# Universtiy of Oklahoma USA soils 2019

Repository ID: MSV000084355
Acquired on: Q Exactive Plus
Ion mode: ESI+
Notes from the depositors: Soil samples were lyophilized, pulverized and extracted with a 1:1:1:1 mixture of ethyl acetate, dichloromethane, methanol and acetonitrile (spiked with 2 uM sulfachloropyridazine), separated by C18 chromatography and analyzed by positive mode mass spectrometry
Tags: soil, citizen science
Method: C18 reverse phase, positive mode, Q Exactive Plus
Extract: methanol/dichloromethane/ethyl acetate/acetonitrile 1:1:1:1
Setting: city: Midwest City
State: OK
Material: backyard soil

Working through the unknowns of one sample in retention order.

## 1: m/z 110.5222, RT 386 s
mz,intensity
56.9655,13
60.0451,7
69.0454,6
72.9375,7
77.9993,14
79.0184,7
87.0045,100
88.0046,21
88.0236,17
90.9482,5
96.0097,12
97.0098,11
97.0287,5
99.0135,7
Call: No annotation.

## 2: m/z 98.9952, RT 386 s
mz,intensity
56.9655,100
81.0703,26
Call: Reads as inorganic or metal-containing ion. A better scan would help confirm this. Estimated probability 0.78.

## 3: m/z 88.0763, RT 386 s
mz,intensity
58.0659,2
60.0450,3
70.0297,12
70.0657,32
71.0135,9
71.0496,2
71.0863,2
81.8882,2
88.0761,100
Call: Precursor loses H2O to 70.0657, C2H4 to 60.0450. Small ions: 71.0496 C4H7O+, 70.0657 C4H8N+, 60.0450 C2H6NO+, 58.0659 C3H8N+. Possible markers: 70.0657 (proline immonium).
